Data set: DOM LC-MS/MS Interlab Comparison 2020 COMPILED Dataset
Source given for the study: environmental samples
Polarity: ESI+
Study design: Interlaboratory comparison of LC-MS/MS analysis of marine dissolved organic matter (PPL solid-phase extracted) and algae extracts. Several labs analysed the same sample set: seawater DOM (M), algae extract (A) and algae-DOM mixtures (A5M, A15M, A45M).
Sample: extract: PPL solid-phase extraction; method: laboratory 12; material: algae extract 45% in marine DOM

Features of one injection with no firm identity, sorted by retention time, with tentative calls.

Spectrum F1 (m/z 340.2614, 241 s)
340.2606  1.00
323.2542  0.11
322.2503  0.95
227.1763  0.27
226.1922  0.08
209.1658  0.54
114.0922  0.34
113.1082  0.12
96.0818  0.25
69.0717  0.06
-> Likely O=C1CCCCCNC(=O)CCCCCNC(=O)CCCCCN1 (C18H33N3O3, [M+H]+). Likely class: Lactams. (p = 0.75).
Peak formulas, by exact mass: 340.2606 C18H34N3O3+ (precursor); 322.2503 C18H32N3O2+ (H2O lost); 227.1763 C12H23N2O2+; 226.1922 C12H24N3O+; 209.1658 C12H21N2O+; 114.0922 C6H12NO+; 113.1082 C6H13N2+; 96.0818 C6H10N+
Structure candidates for C18H33N3O3 [M+H]+, most likely first: 75% O=C1CCCCCNC(=O)CCCCCNC(=O)CCCCCN1; 25% other

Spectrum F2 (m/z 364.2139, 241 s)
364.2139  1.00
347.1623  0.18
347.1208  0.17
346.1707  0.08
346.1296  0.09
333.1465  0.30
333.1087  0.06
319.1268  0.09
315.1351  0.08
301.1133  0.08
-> Ion formula probably C20H30NO5+.

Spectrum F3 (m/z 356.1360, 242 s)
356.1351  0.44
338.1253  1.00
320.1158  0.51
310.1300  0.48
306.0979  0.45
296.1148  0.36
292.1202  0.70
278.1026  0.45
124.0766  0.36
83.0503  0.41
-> Ion formula probably C16H22NO8+. (p = 0.79).
Peak formulas, by exact mass: 356.1351 C16H22NO8+ (precursor); 338.1253 C16H20NO7+ (H2O lost); 320.1158 C16H18NO6+ (2 H2O lost); 310.1300 C15H20NO6+ (CH2O2 lost); 306.0979 C15H16NO6+ (CH6O2 lost); 296.1148 C14H18NO6+ (C2H4O2 lost); 292.1202 C15H18NO5+ (CH2O2 + H2O lost); 278.1026 C14H16NO5+ (C2H6O3 lost); 124.0766 C7H10NO+; 83.0503 C5H7O+

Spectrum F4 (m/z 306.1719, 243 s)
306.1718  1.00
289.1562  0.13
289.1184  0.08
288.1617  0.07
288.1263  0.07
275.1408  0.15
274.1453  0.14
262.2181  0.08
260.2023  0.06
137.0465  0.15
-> The ion is C17H24NO4+. A better scan would help confirm this.

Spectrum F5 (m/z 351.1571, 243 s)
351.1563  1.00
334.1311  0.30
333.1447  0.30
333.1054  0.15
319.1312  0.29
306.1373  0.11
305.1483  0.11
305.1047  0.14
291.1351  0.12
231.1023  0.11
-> Ion formula probably C17H23N2O6+. (p = 0.84).
Peak formulas, by exact mass: 351.1563 C17H23N2O6+ (precursor); 334.1311 C17H20NO6+ (NH3 lost); 333.1447 C17H21N2O5+ (H2O lost); 319.1312 C16H19N2O5+ (CH4O lost); 305.1047 C16H17O6+ (CH6N2 lost); 291.1351 C15H19N2O4+ (C2H4O2 lost); 231.1023 C14H15O3+
Structure candidates for C17H22N2O6 [M+H]+, most likely first: 10% NC1C2C(CC(=O)O)OCC=C3CN4CCC1(C(=O)C(=O)O)C4CC32; 90% other

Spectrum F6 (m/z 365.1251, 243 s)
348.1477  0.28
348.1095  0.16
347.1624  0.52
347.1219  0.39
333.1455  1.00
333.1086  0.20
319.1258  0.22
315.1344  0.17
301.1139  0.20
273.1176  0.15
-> Ion formula probably C18H21O8+. A better scan would help confirm this.

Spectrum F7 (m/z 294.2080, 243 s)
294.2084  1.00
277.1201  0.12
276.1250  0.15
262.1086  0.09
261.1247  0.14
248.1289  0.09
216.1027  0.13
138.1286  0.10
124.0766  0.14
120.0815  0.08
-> Likely formula C17H27NO3 ([M+H]+, ion C17H28NO3+).

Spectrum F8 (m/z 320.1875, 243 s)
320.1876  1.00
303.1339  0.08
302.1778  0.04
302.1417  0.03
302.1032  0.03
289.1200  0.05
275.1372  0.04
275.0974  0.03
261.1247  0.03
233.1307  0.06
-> Ion formula probably C18H26NO4+. A better scan would help confirm this.

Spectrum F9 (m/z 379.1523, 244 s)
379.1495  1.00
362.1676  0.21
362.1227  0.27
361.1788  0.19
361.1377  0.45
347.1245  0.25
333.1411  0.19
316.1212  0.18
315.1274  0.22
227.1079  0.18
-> Not annotated.

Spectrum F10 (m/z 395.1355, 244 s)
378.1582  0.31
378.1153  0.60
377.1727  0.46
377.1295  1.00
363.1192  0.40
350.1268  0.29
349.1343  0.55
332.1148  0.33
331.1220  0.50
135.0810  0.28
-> Unknown.

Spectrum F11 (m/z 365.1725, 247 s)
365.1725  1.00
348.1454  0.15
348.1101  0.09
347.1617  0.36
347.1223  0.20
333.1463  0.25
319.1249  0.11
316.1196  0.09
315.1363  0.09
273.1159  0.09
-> Likely formula C18H21NO6 ([M+NH4]+, ion C18H25N2O6+). (p = 0.73).
Peak formulas, by exact mass: 365.1725 C18H25N2O6+ (precursor); 348.1454 C18H22NO6+ (NH3 lost); 347.1617 C18H23N2O5+ (H2O lost); 333.1463 C17H21N2O5+ (CH4O lost); 316.1196 C17H18NO5+ (CH7NO lost); 315.1363 C17H19N2O4+ (CH6O2 lost)

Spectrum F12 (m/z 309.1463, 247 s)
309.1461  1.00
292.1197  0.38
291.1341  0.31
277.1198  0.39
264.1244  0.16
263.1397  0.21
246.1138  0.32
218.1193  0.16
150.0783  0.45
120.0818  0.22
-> The ion is C15H21N2O5+. A better scan would help confirm this. (p = 0.95).
Peak formulas, by exact mass: 309.1461 C15H21N2O5+ (precursor); 292.1197 C15H18NO5+ (NH3 lost); 291.1341 C15H19N2O4+ (H2O lost); 277.1198 C14H17N2O4+ (CH4O lost); 264.1244 C14H18NO4+ (CH3NO lost); 263.1397 C14H19N2O3+ (CH2O2 lost); 246.1138 C14H16NO3+ (CH5NO2 lost); 218.1193 C13H16NO2+ (C2H5NO3 lost); 120.0818 C8H10N+

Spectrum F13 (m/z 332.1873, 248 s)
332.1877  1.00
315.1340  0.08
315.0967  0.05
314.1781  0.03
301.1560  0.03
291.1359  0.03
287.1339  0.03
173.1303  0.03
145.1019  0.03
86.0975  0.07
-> Ion formula probably C19H26NO4+. A better scan would help confirm this. (p = 0.70).
Peak formulas, by exact mass: 332.1877 C19H26NO4+ (precursor); 314.1781 C19H24NO3+ (H2O lost); 145.1019 C11H13+; 86.0975 C5H12N+

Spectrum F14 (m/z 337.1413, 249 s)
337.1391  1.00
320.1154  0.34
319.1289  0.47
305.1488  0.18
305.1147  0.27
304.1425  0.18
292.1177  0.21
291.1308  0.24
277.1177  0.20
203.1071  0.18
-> The ion is C16H21N2O6+. A better scan would help confirm this. (p = 0.97).
Peak formulas, by exact mass: 337.1391 C16H21N2O6+ (precursor); 320.1154 C16H18NO6+ (NH3 lost); 319.1289 C16H19N2O5+ (H2O lost); 305.1147 C15H17N2O5+ (CH4O lost); 203.1071 C13H15O2+

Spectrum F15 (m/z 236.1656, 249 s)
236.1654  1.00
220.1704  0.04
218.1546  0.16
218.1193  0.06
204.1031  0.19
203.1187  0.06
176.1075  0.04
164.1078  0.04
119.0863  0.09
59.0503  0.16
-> The ion is C14H22NO2+. (p = 0.99).
Peak formulas, by exact mass: 236.1654 C14H22NO2+ (precursor); 218.1546 C14H20NO+ (H2O lost); 176.1075 C11H14NO+ (C3H8O lost); 164.1078 C10H14NO+ (C4H8O lost); 119.0863 C9H11+; 59.0503 C3H7O+

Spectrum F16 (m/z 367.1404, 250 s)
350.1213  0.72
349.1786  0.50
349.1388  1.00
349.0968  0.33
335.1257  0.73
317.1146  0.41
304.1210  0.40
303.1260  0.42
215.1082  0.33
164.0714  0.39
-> Losses from the precursor: CH2O2 + H2O to 303.1260.

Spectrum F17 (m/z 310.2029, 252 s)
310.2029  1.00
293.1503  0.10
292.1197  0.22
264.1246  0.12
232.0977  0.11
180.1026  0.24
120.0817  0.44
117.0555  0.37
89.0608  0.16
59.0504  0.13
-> Likely formula C17H27NO4 ([M+H]+, ion C17H28NO4+). (p = 0.75).
Peak formulas, by exact mass: 310.2029 C17H28NO4+ (precursor); 180.1026 C10H14NO2+; 120.0817 C8H10N+; 117.0555 C5H9O3+; 59.0504 C3H7O+

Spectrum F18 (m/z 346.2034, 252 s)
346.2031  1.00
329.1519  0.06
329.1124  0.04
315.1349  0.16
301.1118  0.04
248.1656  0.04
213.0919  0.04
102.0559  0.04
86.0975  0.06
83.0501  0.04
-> Ion formula probably C20H28NO4+. (p = 0.61).
Peak formulas, by exact mass: 346.2031 C20H28NO4+ (precursor); 248.1656 C15H22NO2+ (C5H6O2 lost); 213.0919 C14H13O2+; 83.0501 C5H7O+

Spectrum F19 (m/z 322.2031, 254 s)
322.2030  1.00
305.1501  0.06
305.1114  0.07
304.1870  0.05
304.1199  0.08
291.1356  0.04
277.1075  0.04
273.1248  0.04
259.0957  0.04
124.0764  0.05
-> Ion formula probably C18H28NO4+.

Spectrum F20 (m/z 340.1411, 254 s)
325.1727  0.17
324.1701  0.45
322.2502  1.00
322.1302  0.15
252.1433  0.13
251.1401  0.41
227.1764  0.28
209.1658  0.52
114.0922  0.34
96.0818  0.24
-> Ion formula probably C16H22NO7+. A better scan would help confirm this.

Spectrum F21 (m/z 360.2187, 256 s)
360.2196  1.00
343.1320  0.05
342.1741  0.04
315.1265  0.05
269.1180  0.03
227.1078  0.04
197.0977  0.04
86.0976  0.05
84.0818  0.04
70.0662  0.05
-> Ion formula probably C21H30NO4+. (p = 0.58).
Peak formulas, by exact mass: 360.2196 C21H30NO4+ (precursor); 227.1078 C15H15O2+; 197.0977 C14H13O+; 86.0976 C5H12N+; 84.0818 C5H10N+; 70.0662 C4H8N+

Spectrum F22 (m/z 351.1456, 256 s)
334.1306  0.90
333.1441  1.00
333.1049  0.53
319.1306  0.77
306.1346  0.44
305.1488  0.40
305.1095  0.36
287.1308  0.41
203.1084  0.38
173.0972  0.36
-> The ion is C18H23O7+. A better scan would help confirm this.

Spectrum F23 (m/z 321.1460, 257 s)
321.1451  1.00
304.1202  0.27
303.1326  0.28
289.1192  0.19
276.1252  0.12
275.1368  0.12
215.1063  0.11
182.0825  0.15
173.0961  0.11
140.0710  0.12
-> The ion is C16H21N2O5+. A better scan would help confirm this. (p = 0.95).
Peak formulas, by exact mass: 321.1451 C16H21N2O5+ (precursor); 304.1202 C16H18NO5+ (NH3 lost); 289.1192 C15H17N2O4+ (CH4O lost); 276.1252 C15H18NO4+ (CH3NO lost); 182.0825 C9H12NO3+; 173.0961 C12H13O+; 140.0710 C7H10NO2+

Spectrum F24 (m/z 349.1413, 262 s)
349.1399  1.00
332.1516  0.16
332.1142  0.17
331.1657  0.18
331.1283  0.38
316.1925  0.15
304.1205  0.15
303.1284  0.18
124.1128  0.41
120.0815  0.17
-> Losses from the precursor: NH3 to 332.1142, CH3NO to 304.1205. By mass alone: 124.1128 C8H14N+, 120.0815 C8H10N+. Often a marker: 120.0815 (phenylalanine immonium); isomers are possible.

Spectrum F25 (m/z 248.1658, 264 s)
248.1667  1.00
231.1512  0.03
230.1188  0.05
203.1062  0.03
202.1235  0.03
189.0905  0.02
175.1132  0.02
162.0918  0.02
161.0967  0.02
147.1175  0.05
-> The ion is C15H22NO2+. (p = 0.93).
Peak formulas, by exact mass: 248.1667 C15H22NO2+ (precursor); 202.1235 C13H16NO+ (C2H6O lost); 175.1132 C12H15O+ (C3H7NO lost); 162.0918 C10H12NO+ (C5H10O lost); 161.0967 C11H13O+ (C4H9NO lost); 147.1175 C11H15+

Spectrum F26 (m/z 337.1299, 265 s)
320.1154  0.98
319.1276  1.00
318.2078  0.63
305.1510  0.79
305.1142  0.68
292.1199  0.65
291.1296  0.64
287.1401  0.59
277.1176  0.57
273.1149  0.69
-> Ion formula probably C17H21O7+.

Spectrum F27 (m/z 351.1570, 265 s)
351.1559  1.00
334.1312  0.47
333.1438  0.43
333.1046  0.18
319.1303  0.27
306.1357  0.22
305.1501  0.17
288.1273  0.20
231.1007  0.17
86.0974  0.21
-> The ion is C17H23N2O6+. A better scan would help confirm this. (p = 0.93).
Peak formulas, by exact mass: 351.1559 C17H23N2O6+ (precursor); 334.1312 C17H20NO6+ (NH3 lost); 319.1303 C16H19N2O5+ (CH4O lost); 306.1357 C16H20NO5+ (CH3NO lost); 305.1501 C16H21N2O4+ (CH2O2 lost); 86.0974 C5H12N+

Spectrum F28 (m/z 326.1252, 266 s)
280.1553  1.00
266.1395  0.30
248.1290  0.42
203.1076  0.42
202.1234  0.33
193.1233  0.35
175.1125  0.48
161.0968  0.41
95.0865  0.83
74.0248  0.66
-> Ion formula probably C15H20NO7+. (p = 0.75).
Peak formulas, by exact mass: 248.1290 C14H18NO3+ (CH2O4 lost); 203.1076 C13H15O2+; 202.1234 C13H16NO+; 193.1233 C12H17O2+; 175.1125 C12H15O+; 161.0968 C11H13O+; 95.0865 C7H11+; 74.0248 C2H4NO2+

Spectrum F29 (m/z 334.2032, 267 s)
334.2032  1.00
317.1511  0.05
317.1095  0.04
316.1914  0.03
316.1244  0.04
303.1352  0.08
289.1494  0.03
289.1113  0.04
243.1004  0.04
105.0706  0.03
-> The ion is C19H28NO4+. (p = 0.90).
Peak formulas, by exact mass: 334.2032 C19H28NO4+ (precursor); 316.1914 C19H26NO3+ (H2O lost); 105.0706 C8H9+

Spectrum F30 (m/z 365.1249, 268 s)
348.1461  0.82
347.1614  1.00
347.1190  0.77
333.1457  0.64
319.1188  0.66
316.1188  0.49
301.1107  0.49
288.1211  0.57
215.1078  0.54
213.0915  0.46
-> Likely formula C18H20O8 ([M+H]+, ion C18H21O8+). (p = 0.83).
Peak formulas, by exact mass: 319.1188 C17H19O6+ (CH2O2 lost); 301.1107 C17H17O5+ (CH2O2 + H2O lost); 215.1078 C14H15O2+; 213.0915 C14H13O2+

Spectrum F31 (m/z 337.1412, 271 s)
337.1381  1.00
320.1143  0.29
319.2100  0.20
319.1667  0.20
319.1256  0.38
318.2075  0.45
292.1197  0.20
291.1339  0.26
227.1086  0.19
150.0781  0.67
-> The ion is C16H21N2O6+. A better scan would help confirm this. (p = 0.96).
Peak formulas, by exact mass: 337.1381 C16H21N2O6+ (precursor); 320.1143 C16H18NO6+ (NH3 lost); 292.1197 C15H18NO5+ (CH3NO lost); 291.1339 C15H19N2O4+ (CH2O2 lost); 227.1086 C15H15O2+

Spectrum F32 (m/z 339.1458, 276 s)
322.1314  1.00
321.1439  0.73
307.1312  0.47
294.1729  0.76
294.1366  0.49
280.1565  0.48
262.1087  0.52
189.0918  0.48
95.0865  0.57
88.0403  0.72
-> Likely formula C17H22O7 ([M+H]+, ion C17H23O7+).

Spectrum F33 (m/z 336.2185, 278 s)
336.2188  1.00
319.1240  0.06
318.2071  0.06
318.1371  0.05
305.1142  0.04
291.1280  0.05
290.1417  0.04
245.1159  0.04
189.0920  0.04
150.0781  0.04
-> The ion is C19H30NO4+.

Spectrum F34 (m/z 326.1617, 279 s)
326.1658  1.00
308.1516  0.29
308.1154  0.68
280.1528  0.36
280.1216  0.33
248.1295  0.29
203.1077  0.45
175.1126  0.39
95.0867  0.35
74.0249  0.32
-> Losses from the precursor: H2O to 308.1516. By mass alone: 95.0867 C7H11+, 74.0249 C2H4NO2+.
